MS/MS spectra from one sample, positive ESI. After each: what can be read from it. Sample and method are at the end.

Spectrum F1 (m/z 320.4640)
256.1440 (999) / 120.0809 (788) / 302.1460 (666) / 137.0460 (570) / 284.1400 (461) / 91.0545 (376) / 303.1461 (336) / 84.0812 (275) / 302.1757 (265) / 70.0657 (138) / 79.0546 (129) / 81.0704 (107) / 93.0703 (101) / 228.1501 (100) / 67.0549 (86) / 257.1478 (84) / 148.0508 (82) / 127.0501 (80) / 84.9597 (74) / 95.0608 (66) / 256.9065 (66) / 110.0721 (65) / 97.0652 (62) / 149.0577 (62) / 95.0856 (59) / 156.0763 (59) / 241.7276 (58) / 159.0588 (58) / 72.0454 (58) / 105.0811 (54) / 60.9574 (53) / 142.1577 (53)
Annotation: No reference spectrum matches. No formula scored well. Fragments with one fitting formula: 120.0809 C8H10N+, 95.0856 C7H11+, 95.0608 C5H7N2+, 93.0703 C7H9+, 91.0545 C7H7+, 84.0812 C5H10N+, 81.0704 C6H9+, 79.0546 C6H7+, 72.0454 C3H6NO+, 70.0657 C4H8N+, 67.0549 C5H7+. Possible markers: 120.0809 (phenylalanine immonium), 91.0545 (benzyl or tropylium), 84.0812 (lysine or pipecolate immonium). RT 3.4 min.

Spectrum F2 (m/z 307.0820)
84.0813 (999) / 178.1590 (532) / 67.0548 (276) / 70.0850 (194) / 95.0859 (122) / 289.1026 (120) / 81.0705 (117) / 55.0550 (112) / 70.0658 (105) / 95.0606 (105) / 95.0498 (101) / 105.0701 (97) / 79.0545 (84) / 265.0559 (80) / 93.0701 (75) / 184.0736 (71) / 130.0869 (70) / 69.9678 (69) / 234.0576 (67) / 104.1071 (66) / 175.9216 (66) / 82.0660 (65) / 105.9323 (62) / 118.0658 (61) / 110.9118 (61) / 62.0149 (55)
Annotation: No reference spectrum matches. No formula scored well. Fragments with one fitting formula: 118.0658 C8H8N+, 105.0701 C8H9+, 104.1071 C5H14NO+, 95.0859 C7H11+, 95.0606 C5H7N2+, 93.0701 C7H9+, 84.0813 C5H10N+, 82.0660 C5H8N+, 81.0705 C6H9+, 79.0545 C6H7+, 70.0658 C4H8N+, 67.0548 C5H7+, 55.0550 C4H7+. Possible markers: 84.0813 (lysine or pipecolate immonium). RT 3.4 min.

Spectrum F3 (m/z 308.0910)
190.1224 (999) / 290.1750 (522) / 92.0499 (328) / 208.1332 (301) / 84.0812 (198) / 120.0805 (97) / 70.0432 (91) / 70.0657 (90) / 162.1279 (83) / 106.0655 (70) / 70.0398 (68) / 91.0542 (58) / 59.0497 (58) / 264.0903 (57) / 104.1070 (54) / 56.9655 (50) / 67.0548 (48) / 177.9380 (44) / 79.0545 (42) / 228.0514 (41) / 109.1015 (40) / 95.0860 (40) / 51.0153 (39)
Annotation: Best ion formula, uncertain: C17H11N5Na+. A better scan would help confirm this. RT 3.4 min.

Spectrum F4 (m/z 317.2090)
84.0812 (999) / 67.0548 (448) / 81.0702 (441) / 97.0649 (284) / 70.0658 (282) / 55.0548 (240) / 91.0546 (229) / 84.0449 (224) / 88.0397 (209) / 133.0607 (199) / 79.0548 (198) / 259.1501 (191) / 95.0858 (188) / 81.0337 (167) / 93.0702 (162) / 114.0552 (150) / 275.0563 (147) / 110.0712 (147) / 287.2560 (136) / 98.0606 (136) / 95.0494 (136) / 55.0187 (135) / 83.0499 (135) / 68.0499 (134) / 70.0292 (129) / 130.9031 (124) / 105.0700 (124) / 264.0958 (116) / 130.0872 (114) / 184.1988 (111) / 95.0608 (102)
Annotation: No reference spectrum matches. No formula scored well. Fragments with one fitting formula: 114.0552 C5H8NO2+, 105.0700 C8H9+, 95.0858 C7H11+, 95.0608 C5H7N2+, 93.0702 C7H9+, 91.0546 C7H7+, 88.0397 C3H6NO2+, 84.0812 C5H10N+, 84.0449 C4H6NO+, 81.0702 C6H9+, 79.0548 C6H7+, 70.0658 C4H8N+, 70.0292 C3H4NO+, 68.0499 C4H6N+, 67.0548 C5H7+, 55.0548 C4H7+, 55.0187 C3H3O+. Possible markers: 91.0546 (benzyl or tropylium), 84.0812 (lysine or pipecolate immonium), 84.0449 (glutamate or glutamine fragment). RT 3.4 min.

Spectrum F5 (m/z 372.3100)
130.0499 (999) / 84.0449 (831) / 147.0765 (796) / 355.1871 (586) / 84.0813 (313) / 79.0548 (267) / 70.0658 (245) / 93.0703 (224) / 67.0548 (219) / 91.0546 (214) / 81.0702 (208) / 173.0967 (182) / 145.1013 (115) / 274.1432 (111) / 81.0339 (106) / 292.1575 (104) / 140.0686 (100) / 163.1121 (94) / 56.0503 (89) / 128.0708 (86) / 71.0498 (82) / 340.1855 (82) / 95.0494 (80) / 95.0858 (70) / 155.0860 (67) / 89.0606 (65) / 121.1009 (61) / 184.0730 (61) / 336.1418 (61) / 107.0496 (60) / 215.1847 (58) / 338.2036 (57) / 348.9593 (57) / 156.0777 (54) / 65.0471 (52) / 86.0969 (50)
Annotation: Best ion formula, uncertain: C21H42NO4+. This spectrum alone may not be enough to confirm it. (p = 0.67). RT 3.4 min.
Fragment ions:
- 56.0503: C3H6N+
- 67.0548: C5H7+
- 70.0658: C4H8N+
- 71.0498: C4H7O+
- 79.0548: C6H7+
- 81.0339: C5H5O+
- 81.0702: C6H9+
- 84.0449: C4H6NO+
- 84.0813: C5H10N+
- 86.0969: C5H12N+
- 91.0546: C7H7+
- 93.0703: C7H9+
- 95.0494: C6H7O+
- 95.0858: C7H11+
- 107.0496: C7H7O+
- 121.1009: C9H13+
- 128.0708: C6H10NO2+
- 130.0499: C5H8NO3+
- 145.1013: C11H13+
- 155.0860: C12H11+
- 163.1121: C11H15O+
- 173.0967: C12H13O+

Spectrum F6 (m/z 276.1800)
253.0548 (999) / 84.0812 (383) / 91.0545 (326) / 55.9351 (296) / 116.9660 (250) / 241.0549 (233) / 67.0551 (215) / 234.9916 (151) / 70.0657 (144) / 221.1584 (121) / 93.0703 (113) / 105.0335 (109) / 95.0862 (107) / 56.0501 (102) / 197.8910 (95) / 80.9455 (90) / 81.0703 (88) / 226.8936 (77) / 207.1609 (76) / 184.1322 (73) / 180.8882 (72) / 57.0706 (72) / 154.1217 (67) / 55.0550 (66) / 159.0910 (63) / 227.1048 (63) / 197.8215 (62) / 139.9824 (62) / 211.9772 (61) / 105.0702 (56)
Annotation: The ion is C13H26NO5+. A better scan would help confirm this. Some main peaks are unassigned, so the spectrum may be mixed. RT 3.5 min.

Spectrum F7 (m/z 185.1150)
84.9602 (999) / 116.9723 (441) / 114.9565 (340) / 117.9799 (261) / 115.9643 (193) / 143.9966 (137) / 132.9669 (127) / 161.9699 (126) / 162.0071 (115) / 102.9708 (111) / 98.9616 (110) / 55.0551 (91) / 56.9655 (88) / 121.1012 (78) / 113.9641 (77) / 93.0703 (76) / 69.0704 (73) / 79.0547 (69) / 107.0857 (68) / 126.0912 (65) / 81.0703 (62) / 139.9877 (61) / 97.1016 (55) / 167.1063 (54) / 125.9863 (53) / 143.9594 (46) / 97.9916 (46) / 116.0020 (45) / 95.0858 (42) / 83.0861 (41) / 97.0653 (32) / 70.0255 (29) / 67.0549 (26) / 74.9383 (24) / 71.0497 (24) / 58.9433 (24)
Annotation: Likely inorganic or metal-containing ion. A better scan would help confirm this. (p = 0.78). RT 3.5 min.

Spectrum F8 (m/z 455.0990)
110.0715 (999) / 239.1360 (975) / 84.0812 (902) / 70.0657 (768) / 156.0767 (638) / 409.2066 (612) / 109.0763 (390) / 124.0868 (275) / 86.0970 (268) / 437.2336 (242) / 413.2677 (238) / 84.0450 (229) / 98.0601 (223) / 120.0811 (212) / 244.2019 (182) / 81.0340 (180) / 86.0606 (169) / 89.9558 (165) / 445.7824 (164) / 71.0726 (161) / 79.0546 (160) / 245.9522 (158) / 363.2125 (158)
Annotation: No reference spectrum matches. No formula scored well. Fragments with one fitting formula: 120.0811 C8H10N+, 109.0763 C6H9N2+, 86.0970 C5H12N+, 86.0606 C4H8NO+, 84.0812 C5H10N+, 84.0450 C4H6NO+, 79.0546 C6H7+, 70.0657 C4H8N+. Possible markers: 120.0811 (phenylalanine immonium), 86.0970 (leucine or isoleucine immonium), 84.0812 (lysine or pipecolate immonium). RT 3.5 min.

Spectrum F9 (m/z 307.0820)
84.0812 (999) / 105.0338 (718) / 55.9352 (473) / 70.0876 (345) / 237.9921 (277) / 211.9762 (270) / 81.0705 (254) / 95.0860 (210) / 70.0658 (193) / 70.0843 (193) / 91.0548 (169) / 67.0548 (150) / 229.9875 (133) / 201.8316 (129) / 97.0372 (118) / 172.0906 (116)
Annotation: Best ion formula, uncertain: C16H11N4O3+. This spectrum alone may not be enough to confirm it. RT 3.5 min.

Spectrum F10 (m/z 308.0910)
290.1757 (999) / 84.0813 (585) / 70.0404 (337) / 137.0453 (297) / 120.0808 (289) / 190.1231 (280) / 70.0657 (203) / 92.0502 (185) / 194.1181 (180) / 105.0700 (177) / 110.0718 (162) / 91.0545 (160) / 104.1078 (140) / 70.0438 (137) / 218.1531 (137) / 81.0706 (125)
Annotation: Best ion formula, uncertain: C17H11N5Na+. A better scan would help confirm this. RT 3.5 min.

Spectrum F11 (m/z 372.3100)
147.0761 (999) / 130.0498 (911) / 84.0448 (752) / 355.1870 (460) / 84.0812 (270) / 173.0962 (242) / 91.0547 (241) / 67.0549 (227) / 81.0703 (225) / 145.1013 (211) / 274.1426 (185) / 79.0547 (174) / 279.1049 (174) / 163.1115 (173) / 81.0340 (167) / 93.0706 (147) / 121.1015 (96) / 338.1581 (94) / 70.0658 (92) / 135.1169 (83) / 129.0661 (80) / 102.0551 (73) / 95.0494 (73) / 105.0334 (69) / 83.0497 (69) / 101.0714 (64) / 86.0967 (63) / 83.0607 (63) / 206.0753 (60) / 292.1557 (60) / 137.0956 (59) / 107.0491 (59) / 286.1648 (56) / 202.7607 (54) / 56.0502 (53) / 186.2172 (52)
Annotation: Best ion formula, uncertain: C21H42NO4+. This spectrum alone may not be enough to confirm it. (p = 0.66). RT 3.5 min.
Fragment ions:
- 56.0502: C3H6N+
- 67.0549: C5H7+
- 70.0658: C4H8N+
- 79.0547: C6H7+
- 81.0340: C5H5O+
- 81.0703: C6H9+
- 83.0497: C5H7O+
- 84.0448: C4H6NO+
- 84.0812: C5H10N+
- 86.0967: C5H12N+
- 91.0547: C7H7+
- 93.0706: C7H9+
- 95.0494: C6H7O+
- 102.0551: C4H8NO2+
- 105.0334: C7H5O+
- 107.0491: C7H7O+
- 121.1015: C9H13+
- 130.0498: C5H8NO3+
- 135.1169: C10H15+
- 137.0956: C9H13O+
- 145.1013: C11H13+
- 163.1115: C11H15O+
- 173.0962: C12H13O+

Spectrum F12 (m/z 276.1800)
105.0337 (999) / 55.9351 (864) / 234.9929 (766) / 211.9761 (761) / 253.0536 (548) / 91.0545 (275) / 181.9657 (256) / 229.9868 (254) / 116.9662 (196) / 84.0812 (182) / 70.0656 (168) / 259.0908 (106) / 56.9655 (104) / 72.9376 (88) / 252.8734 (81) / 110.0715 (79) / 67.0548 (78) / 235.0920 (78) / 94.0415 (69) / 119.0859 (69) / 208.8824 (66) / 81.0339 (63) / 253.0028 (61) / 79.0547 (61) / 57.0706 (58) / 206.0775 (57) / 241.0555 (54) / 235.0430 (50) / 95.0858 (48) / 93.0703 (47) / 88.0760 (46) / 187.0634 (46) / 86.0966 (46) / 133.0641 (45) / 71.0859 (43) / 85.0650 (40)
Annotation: The ion is C13H26NO5+. A better scan would help confirm this. Some main peaks are unassigned, so the spectrum may be mixed. RT 3.5 min.

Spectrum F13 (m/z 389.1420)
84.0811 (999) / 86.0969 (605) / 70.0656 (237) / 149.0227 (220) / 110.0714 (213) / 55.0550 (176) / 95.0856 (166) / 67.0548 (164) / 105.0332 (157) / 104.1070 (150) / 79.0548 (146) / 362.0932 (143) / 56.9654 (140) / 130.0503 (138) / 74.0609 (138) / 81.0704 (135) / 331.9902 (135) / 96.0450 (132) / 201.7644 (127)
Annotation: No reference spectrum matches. No formula scored well. Fragments with one fitting formula: 130.0503 C5H8NO3+, 104.1070 C5H14NO+, 95.0856 C7H11+, 86.0969 C5H12N+, 84.0811 C5H10N+, 81.0704 C6H9+, 79.0548 C6H7+, 74.0609 C3H8NO+, 70.0656 C4H8N+, 67.0548 C5H7+, 55.0550 C4H7+. Possible markers: 104.1070 (choline), 86.0969 (leucine or isoleucine immonium), 84.0811 (lysine or pipecolate immonium). RT 3.5 min.

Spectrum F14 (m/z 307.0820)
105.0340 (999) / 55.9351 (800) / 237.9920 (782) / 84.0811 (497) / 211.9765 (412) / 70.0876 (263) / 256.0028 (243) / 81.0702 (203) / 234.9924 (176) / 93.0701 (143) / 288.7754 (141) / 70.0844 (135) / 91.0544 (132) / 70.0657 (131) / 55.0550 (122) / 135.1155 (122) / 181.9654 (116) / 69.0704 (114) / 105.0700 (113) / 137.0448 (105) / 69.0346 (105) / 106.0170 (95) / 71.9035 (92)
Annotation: Best ion formula, uncertain: C16H11N4O3+. This spectrum alone may not be enough to confirm it. RT 3.5 min.

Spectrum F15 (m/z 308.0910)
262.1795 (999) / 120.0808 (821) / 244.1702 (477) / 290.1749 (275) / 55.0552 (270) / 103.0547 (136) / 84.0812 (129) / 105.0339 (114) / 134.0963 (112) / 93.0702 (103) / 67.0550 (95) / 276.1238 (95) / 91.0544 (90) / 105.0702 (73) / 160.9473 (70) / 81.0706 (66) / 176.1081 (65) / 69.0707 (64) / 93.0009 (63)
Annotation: Best ion formula, uncertain: C17H11N5Na+. A better scan would help confirm this. RT 3.5 min.

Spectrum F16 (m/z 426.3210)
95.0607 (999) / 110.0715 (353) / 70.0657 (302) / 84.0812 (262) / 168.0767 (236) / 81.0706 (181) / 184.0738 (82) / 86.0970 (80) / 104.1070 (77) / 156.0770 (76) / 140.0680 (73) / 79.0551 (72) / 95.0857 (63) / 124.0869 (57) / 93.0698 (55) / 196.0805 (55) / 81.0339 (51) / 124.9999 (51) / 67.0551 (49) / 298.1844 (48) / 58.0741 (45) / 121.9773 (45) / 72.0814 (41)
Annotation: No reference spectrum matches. No formula scored well. Fragments with one fitting formula: 104.1070 C5H14NO+, 95.0857 C7H11+, 95.0607 C5H7N2+, 86.0970 C5H12N+, 84.0812 C5H10N+, 81.0706 C6H9+, 79.0551 C6H7+, 70.0657 C4H8N+. Possible markers: 84.0812 (lysine or pipecolate immonium), 70.0657 (proline immonium). RT 3.5 min.

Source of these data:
Source: Papio
MS platform: Q Exactive
Preparation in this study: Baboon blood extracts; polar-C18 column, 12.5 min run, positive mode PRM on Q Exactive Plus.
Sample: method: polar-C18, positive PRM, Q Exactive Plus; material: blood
Study: Massive UTEP BB Pos PRM 04192019
Repository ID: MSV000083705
